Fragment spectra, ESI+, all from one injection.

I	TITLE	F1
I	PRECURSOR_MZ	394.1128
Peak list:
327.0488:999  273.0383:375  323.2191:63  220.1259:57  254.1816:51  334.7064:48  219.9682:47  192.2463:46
[M+NH4]+ of C18H16O9; probably COCc1c(O)c(C(=O)O)c(C)c2c1OC(=O)c1c(C)cc(O)c(O)c1O2 or a near isomer. Likely class: Depsides and depsidones.
Fragment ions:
273.0383 C14H9O6+
327.0488 C17H11O7+ loss of CH9NO2
Chance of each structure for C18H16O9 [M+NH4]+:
COCc1c(O)c(C(=O)O)c(C)c2c1OC(=O)c1c(C)cc(O)c(O)c1O2 49%
COC(=O)c1c(C)c2c(c(CO)c1O)OC(=O)c1c(C)cc(O)c(O)c1O2 (in silico) 3%
not listed 48%

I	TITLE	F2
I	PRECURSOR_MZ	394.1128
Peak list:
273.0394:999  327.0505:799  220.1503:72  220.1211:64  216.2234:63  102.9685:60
[M+NH4]+ of C18H16O9; probably COCc1c(O)c(C(=O)O)c(C)c2c1OC(=O)c1c(C)cc(O)c(O)c1O2 or a near isomer. Likely class: Depsides and depsidones.
Fragment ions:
273.0394 C14H9O6+
327.0505 C17H11O7+ loss of CH9NO2
Chance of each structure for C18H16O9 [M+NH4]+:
COCc1c(O)c(C(=O)O)c(C)c2c1OC(=O)c1c(C)cc(O)c(O)c1O2 16%
not listed 84%

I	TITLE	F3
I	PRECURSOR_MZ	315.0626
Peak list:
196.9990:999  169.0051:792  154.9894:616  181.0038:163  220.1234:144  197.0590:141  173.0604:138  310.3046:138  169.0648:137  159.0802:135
C14H16ClO6+; most likely C14H15ClO6 as [M+H]+. No structure assigned. A better scan would help confirm this.
Fragment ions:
154.9894 C7H4ClO2+
159.0802 C11H11O+
169.0051 C8H6ClO2+
169.0648 C12H9O+
173.0604 C11H9O2+
196.9990 C9H6ClO3+
197.0590 C13H9O2+
Chance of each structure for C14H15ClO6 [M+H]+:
CC(O)CC(O)Cc1cc2c(Cl)c(O)cc(O)c2c(=O)o1 16%
CC(O)CC(O)Cc1cc2cc(O)c(Cl)c(O)c2c(=O)o1 (in silico) 4%
not listed 80%

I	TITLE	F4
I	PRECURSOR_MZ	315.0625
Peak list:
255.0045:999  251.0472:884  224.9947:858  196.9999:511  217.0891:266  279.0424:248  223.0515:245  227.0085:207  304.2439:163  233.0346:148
[M+H]+ of C14H15ClO6; a weak lead is CC(O)CC(O)Cc1cc2c(Cl)c(O)cc(O)c2c(=O)o1 or something close to it. Likely class: Isocoumarins and derivatives.
Fragment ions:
196.9999 C9H6ClO3+
223.0515 C12H12ClO2+ loss of C2H4O4
224.9947 C10H6ClO4+ loss of C4H10O2
251.0472 C13H12ClO3+ loss of CH2O2 + H2O
255.0045 C11H8ClO5+ loss of C3H8O
279.0424 C14H12ClO4+ loss of 2 H2O
Chance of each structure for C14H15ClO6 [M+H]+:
CC(O)CC(O)Cc1cc2c(Cl)c(O)cc(O)c2c(=O)o1 34%
CC(O)CC(O)Cc1cc2cc(O)c(Cl)c(O)c2c(=O)o1 (in silico) 6%
not listed 60%

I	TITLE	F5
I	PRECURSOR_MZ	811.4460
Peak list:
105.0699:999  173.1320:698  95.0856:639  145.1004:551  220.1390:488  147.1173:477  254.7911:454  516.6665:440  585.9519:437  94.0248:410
C42H67O15+; most likely C42H66O15 as [M+H]+. No structure assigned. A better scan would help confirm this.
Fragment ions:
95.0856 C7H11+
105.0699 C8H9+
145.1004 C11H13+
147.1173 C11H15+
173.1320 C13H17+
Chance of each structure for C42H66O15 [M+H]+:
COC(=O)C1(C)CCC2(C(=O)O)CCC3(C)C(=CCC4C5(C)CCC(OC6OC(CO)C(OC7OCC(O)C(O)C7O)C(O)C6O)C(C)(CO)C5CCC43C)C2C1 6%
CC1(C)CCC2(C(=O)OC3OC(CO)C(O)C(O)C3O)CCC3(C)C(=CCC4C5(C)CC(O)C(OC6OC(C(=O)O)C(O)C(O)C6O)C(C)(C)C5CCC43C)C2C1 4%
COC(=O)C1(C)CCC2(C(=O)OC3OC(CO)C(O)C(O)C3O)CCC3(C)C(=CCC4C5(C)CCC(OC6OCC(O)C(O)C6O)C(C)(CO)C5CCC43C)C2C1 4%
not listed 86%

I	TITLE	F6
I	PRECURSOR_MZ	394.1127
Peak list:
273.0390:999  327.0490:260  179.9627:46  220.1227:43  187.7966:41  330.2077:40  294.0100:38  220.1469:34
Best ion formula, uncertain: C18H20NO9+.
Fragment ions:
273.0390 C14H9O6+
327.0490 C17H11O7+ loss of CH9NO2

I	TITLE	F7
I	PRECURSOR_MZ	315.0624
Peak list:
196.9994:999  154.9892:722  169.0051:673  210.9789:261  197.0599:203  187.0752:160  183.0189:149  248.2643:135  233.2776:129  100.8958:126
C14H16ClO6+; most likely C14H15ClO6 as [M+H]+. No structure assigned. A better scan would help confirm this.
Fragment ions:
154.9892 C7H4ClO2+
169.0051 C8H6ClO2+
187.0752 C12H11O2+
196.9994 C9H6ClO3+
197.0599 C13H9O2+
210.9789 C9H4ClO4+
Chance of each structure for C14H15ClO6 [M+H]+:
CC(O)CC(O)Cc1cc2c(Cl)c(O)cc(O)c2c(=O)o1 18%
CC(O)CC(O)Cc1cc2cc(O)c(Cl)c(O)c2c(=O)o1 (in silico) 4%
not listed 78%

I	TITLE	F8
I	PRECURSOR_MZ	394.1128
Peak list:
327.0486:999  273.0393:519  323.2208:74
Ion formula C18H20NO9+; adduct and structure open.

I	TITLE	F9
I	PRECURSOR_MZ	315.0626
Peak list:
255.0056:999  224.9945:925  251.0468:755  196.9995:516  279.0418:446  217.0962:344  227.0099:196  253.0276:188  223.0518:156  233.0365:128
[M+H]+ of C14H15ClO6; a weak lead is CC(O)CC(O)Cc1cc2c(Cl)c(O)cc(O)c2c(=O)o1 or something close to it. Likely class: Isocoumarins and derivatives.
Fragment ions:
196.9995 C9H6ClO3+
223.0518 C12H12ClO2+ loss of C2H4O4
224.9945 C10H6ClO4+ loss of C4H10O2
227.0099 C10H8ClO4+ loss of C4H8O2
233.0365 C13H10ClO2+ loss of CH6O4
251.0468 C13H12ClO3+ loss of CH2O2 + H2O
255.0056 C11H8ClO5+ loss of C3H8O
279.0418 C14H12ClO4+ loss of 2 H2O
Chance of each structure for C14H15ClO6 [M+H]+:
CC(O)CC(O)Cc1cc2c(Cl)c(O)cc(O)c2c(=O)o1 34%
CC(O)CC(O)Cc1cc2cc(O)c(Cl)c(O)c2c(=O)o1 (in silico) 6%
not listed 60%

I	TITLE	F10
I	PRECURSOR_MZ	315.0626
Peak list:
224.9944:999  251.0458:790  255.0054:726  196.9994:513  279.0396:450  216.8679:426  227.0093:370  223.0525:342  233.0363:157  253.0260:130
[M+H]+ of C14H15ClO6; a weak lead is CC(O)CC(O)Cc1cc2c(Cl)c(O)cc(O)c2c(=O)o1 or something close to it. Likely class: Isocoumarins and derivatives.
Fragment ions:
196.9994 C9H6ClO3+
223.0525 C12H12ClO2+ loss of C2H4O4
224.9944 C10H6ClO4+ loss of C4H10O2
233.0363 C13H10ClO2+ loss of CH6O4
251.0458 C13H12ClO3+ loss of CH2O2 + H2O
253.0260 C12H10ClO4+ loss of C2H6O2
255.0054 C11H8ClO5+ loss of C3H8O
Chance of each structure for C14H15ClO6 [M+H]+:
CC(O)CC(O)Cc1cc2c(Cl)c(O)cc(O)c2c(=O)o1 34%
CC(O)CC(O)Cc1cc2cc(O)c(Cl)c(O)c2c(=O)o1 (in silico) 6%
not listed 60%

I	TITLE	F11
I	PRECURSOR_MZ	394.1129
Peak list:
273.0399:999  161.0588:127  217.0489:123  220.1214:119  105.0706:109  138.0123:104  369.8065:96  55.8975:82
[M+NH4]+ of C18H16O9, probably COCc1c(O)c(C(=O)O)c(C)c2c1OC(=O)c1c(C)cc(O)c(O)c1O2.
Fragment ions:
105.0706 C8H9+
161.0588 C10H9O2+
217.0489 C12H9O4+
273.0399 C14H9O6+
Chance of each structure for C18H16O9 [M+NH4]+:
COCc1c(O)c(C(=O)O)c(C)c2c1OC(=O)c1c(C)cc(O)c(O)c1O2 77%
not listed 23%

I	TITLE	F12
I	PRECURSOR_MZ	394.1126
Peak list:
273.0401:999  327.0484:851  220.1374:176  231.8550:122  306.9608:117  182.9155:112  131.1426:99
[M+NH4]+ of C18H16O9; probably COCc1c(O)c(C(=O)O)c(C)c2c1OC(=O)c1c(C)cc(O)c(O)c1O2 or a near isomer.

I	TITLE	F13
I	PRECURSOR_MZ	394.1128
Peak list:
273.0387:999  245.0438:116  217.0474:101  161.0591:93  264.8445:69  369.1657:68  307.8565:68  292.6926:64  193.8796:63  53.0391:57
[M+NH4]+ of C18H16O9, probably COCc1c(O)c(C(=O)O)c(C)c2c1OC(=O)c1c(C)cc(O)c(O)c1O2.
Fragment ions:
53.0391 C4H5+
161.0591 C10H9O2+
245.0438 C13H9O5+
273.0387 C14H9O6+
Chance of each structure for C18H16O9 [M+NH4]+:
COCc1c(O)c(C(=O)O)c(C)c2c1OC(=O)c1c(C)cc(O)c(O)c1O2 79%
not listed 21%

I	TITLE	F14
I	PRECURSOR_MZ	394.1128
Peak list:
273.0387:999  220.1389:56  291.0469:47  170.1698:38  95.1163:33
Best ion formula, uncertain: C18H20NO9+.
Fragment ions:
273.0387 C14H9O6+

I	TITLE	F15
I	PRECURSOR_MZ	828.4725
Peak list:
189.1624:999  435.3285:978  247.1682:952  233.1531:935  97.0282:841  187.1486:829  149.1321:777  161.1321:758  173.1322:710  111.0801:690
Ion formula C42H70NO15+; adduct and structure open.
Fragment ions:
97.0282 C5H5O2+
111.0801 C7H11O+
149.1321 C11H17+
161.1321 C12H17+
173.1322 C13H17+
187.1486 C14H19+
233.1531 C15H21O2+
247.1682 C16H23O2+

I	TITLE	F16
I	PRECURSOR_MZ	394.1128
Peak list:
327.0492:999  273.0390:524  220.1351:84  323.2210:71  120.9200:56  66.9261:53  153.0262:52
[M+NH4]+ of C18H16O9; probably COCc1c(O)c(C(=O)O)c(C)c2c1OC(=O)c1c(C)cc(O)c(O)c1O2 or a near isomer.
Fragment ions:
273.0390 C14H9O6+
327.0492 C17H11O7+ loss of CH9NO2
Chance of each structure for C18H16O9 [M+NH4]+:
COCc1c(O)c(C(=O)O)c(C)c2c1OC(=O)c1c(C)cc(O)c(O)c1O2 50%
COC(=O)c1c(C)c2c(c(CO)c1O)OC(=O)c1c(C)cc(O)c(O)c1O2 (in silico) 3%
not listed 47%

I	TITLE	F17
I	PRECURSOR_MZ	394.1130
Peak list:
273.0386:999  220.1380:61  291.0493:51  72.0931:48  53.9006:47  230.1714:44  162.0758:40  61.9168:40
Best ion formula, uncertain: C18H20NO9+.
Fragment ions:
162.0758 C6H12NO4+
273.0386 C14H9O6+
291.0493 C14H11O7+

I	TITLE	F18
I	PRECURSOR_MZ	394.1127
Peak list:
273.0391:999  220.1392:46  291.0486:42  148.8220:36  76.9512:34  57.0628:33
[M+NH4]+ of C18H16O9; a weak lead is COCc1c(O)c(C(=O)O)c(C)c2c1OC(=O)c1c(C)cc(O)c(O)c1O2 or something close to it.
Fragment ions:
273.0391 C14H9O6+
Chance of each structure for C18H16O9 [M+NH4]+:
COCc1c(O)c(C(=O)O)c(C)c2c1OC(=O)c1c(C)cc(O)c(O)c1O2 27%
COC(=O)c1c(C)c2c(c(CO)c1O)OC(=O)c1c(C)cc(O)c(O)c1O2 (in silico) 3%
not listed 70%

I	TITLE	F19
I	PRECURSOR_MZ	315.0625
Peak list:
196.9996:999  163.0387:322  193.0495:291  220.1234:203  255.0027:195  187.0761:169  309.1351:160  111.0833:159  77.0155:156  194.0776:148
C14H16ClO6+; most likely C14H15ClO6 as [M+H]+. No structure assigned. A better scan would help confirm this.
Fragment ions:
77.0155 C3H6Cl+
163.0387 C9H7O3+
187.0761 C12H11O2+
193.0495 C10H9O4+
196.9996 C9H6ClO3+
Chance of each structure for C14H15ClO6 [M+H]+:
CC(O)CC(O)Cc1cc2c(Cl)c(O)cc(O)c2c(=O)o1 18%
CC(O)CC(O)Cc1cc2cc(O)c(Cl)c(O)c2c(=O)o1 (in silico) 4%
not listed 78%

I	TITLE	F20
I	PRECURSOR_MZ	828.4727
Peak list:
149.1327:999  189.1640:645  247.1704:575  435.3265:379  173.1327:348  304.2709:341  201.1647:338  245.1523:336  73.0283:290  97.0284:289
[M+NH4]+ of C42H66O15; a weak lead is COC(=O)C1(C)CCC2(C(=O)OC3OC(CO)C(O)C(O)C3O)CCC3(C)C(=CCC4C5(C)CCC(OC6OCC(O)C(O)C6O)C(C)(CO)C5CCC43C)C2C1 or something close to it. Likely class: Prenol lipids.
Fragment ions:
73.0283 C3H5O2+
97.0284 C5H5O2+
149.1327 C11H17+
173.1327 C13H17+
189.1640 C14H21+
435.3265 C30H43O2+
Chance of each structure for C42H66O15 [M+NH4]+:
Esculentoside C, COC(=O)C1(C)CCC2(C(=O)O)CCC3(C)C(=CCC4C5(C)CCC(OC6OCC(OC7OC(CO)C(O)C(O)C7O)C(O)C6O)C(C)(CO)C5CCC43C)C2C1 15%
COC(=O)C1(C)CCC2(C(=O)OC3OC(CO)C(O)C(O)C3O)CCC3(C)C(=CCC4C5(C)CCC(OC6OCC(O)C(O)C6O)C(C)(CO)C5CCC43C)C2C1 11%
not listed 74%

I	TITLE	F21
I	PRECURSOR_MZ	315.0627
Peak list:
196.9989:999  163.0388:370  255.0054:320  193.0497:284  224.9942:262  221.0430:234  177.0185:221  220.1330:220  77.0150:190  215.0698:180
C14H16ClO6+; most likely C14H15ClO6 as [M+H]+. No structure assigned. A better scan would help confirm this.
Fragment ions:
77.0150 C3H6Cl+
163.0388 C9H7O3+
177.0185 C9H5O4+
193.0497 C10H9O4+
196.9989 C9H6ClO3+
215.0698 C13H11O3+ loss of CH5ClO3
224.9942 C10H6ClO4+ loss of C4H10O2
255.0054 C11H8ClO5+ loss of C3H8O
Chance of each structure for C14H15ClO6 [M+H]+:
CC(O)CC(O)Cc1cc2c(Cl)c(O)cc(O)c2c(=O)o1 18%
CC(O)CC(O)Cc1cc2cc(O)c(Cl)c(O)c2c(=O)o1 (in silico) 4%
not listed 78%

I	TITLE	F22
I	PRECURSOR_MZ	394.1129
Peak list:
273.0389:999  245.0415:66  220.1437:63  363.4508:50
[M+NH4]+ of C18H16O9, probably COCc1c(O)c(C(=O)O)c(C)c2c1OC(=O)c1c(C)cc(O)c(O)c1O2.
Fragment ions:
273.0389 C14H9O6+
Chance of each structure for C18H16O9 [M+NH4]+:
COCc1c(O)c(C(=O)O)c(C)c2c1OC(=O)c1c(C)cc(O)c(O)c1O2 80%
not listed 20%

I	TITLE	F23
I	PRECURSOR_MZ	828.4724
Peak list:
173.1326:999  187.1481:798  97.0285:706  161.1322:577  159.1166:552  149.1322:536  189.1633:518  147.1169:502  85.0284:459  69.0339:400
[M+NH4]+ of C42H66O15; a weak lead is Esculentoside C, COC(=O)C1(C)CCC2(C(=O)O)CCC3(C)C(=CCC4C5(C)CCC(OC6OCC(OC7OC(CO)C(O)C(O)C7O)C(O)C6O)C(C)(CO)C5CCC43C)C2C1 or something close to it. Likely class: Prenol lipids.
Fragment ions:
69.0339 C4H5O+
85.0284 C4H5O2+
97.0285 C5H5O2+
147.1169 C11H15+
149.1322 C11H17+
159.1166 C12H15+
161.1322 C12H17+
173.1326 C13H17+
187.1481 C14H19+
189.1633 C14H21+

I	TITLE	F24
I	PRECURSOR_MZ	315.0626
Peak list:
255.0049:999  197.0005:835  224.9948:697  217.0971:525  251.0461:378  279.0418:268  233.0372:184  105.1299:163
[M+H]+ of C14H15ClO6; a weak lead is CC(O)CC(O)Cc1cc2c(Cl)c(O)cc(O)c2c(=O)o1 or something close to it.
Fragment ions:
197.0005 C9H6ClO3+
224.9948 C10H6ClO4+ loss of C4H10O2
233.0372 C13H10ClO2+ loss of CH6O4
251.0461 C13H12ClO3+ loss of CH2O2 + H2O
255.0049 C11H8ClO5+ loss of C3H8O
279.0418 C14H12ClO4+ loss of 2 H2O
Chance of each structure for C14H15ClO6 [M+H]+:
CC(O)CC(O)Cc1cc2c(Cl)c(O)cc(O)c2c(=O)o1 34%
CC(O)CC(O)Cc1cc2cc(O)c(Cl)c(O)c2c(=O)o1 (in silico) 6%
not listed 60%

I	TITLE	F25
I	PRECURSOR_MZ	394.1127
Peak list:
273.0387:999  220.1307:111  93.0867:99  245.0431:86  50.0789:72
[M+NH4]+ of C18H16O9, probably COCc1c(O)c(C(=O)O)c(C)c2c1OC(=O)c1c(C)cc(O)c(O)c1O2. A better scan would help confirm this.
Fragment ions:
273.0387 C14H9O6+
Chance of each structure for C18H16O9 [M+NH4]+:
COCc1c(O)c(C(=O)O)c(C)c2c1OC(=O)c1c(C)cc(O)c(O)c1O2 75%
not listed 25%

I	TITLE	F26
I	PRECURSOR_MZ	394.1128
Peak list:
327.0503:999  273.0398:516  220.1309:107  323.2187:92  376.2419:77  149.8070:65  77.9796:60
[M+NH4]+ of C18H16O9; probably COCc1c(O)c(C(=O)O)c(C)c2c1OC(=O)c1c(C)cc(O)c(O)c1O2 or a near isomer. Likely class: Depsides and depsidones.
Fragment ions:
273.0398 C14H9O6+
327.0503 C17H11O7+ loss of CH9NO2
Chance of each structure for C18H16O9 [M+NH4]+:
COCc1c(O)c(C(=O)O)c(C)c2c1OC(=O)c1c(C)cc(O)c(O)c1O2 49%
COC(=O)c1c(C)c2c(c(CO)c1O)OC(=O)c1c(C)cc(O)c(O)c1O2 (in silico) 3%
not listed 48%

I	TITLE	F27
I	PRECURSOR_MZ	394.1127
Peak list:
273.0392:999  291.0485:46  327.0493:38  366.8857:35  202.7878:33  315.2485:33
[M+NH4]+ of C18H16O9; probably COCc1c(O)c(C(=O)O)c(C)c2c1OC(=O)c1c(C)cc(O)c(O)c1O2 or a near isomer.
Fragment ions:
273.0392 C14H9O6+
Chance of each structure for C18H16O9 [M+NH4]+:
COCc1c(O)c(C(=O)O)c(C)c2c1OC(=O)c1c(C)cc(O)c(O)c1O2 27%
COC(=O)c1c(C)c2c(c(CO)c1O)OC(=O)c1c(C)cc(O)c(O)c1O2 (in silico) 3%
not listed 70%

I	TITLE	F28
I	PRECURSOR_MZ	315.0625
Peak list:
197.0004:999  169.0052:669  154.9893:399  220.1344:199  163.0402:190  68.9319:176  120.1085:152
C14H16ClO6+; most likely C14H15ClO6 as [M+H]+. No structure assigned. A better scan would help confirm this.
Fragment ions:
154.9893 C7H4ClO2+
169.0052 C8H6ClO2+
197.0004 C9H6ClO3+
Chance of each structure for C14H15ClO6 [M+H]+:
CC(O)CC(O)Cc1cc2c(Cl)c(O)cc(O)c2c(=O)o1 18%
CC(O)CC(O)Cc1cc2cc(O)c(Cl)c(O)c2c(=O)o1 (in silico) 4%
not listed 78%

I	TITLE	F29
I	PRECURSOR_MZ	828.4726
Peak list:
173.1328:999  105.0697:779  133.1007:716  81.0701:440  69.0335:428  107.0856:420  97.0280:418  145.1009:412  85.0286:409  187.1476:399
[M+NH4]+ of C42H66O15; a weak lead is Esculentoside C, COC(=O)C1(C)CCC2(C(=O)O)CCC3(C)C(=CCC4C5(C)CCC(OC6OCC(OC7OC(CO)C(O)C(O)C7O)C(O)C6O)C(C)(CO)C5CCC43C)C2C1 or something close to it. Likely class: Prenol lipids.
Fragment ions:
69.0335 C4H5O+
81.0701 C6H9+
85.0286 C4H5O2+
97.0280 C5H5O2+
105.0697 C8H9+
107.0856 C8H11+
133.1007 C10H13+
145.1009 C11H13+
173.1328 C13H17+
187.1476 C14H19+

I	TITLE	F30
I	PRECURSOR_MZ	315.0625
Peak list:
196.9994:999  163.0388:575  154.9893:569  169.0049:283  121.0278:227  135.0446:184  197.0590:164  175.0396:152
C14H16ClO6+; most likely C14H15ClO6 as [M+H]+. No structure assigned. A better scan would help confirm this.
Fragment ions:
121.0278 C7H5O2+
135.0446 C8H7O2+
154.9893 C7H4ClO2+
163.0388 C9H7O3+
169.0049 C8H6ClO2+
175.0396 C10H7O3+
196.9994 C9H6ClO3+
197.0590 C13H9O2+
Chance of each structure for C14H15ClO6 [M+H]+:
CC(O)CC(O)Cc1cc2c(Cl)c(O)cc(O)c2c(=O)o1 16%
CC(O)CC(O)Cc1cc2cc(O)c(Cl)c(O)c2c(=O)o1 (in silico) 4%
not listed 80%
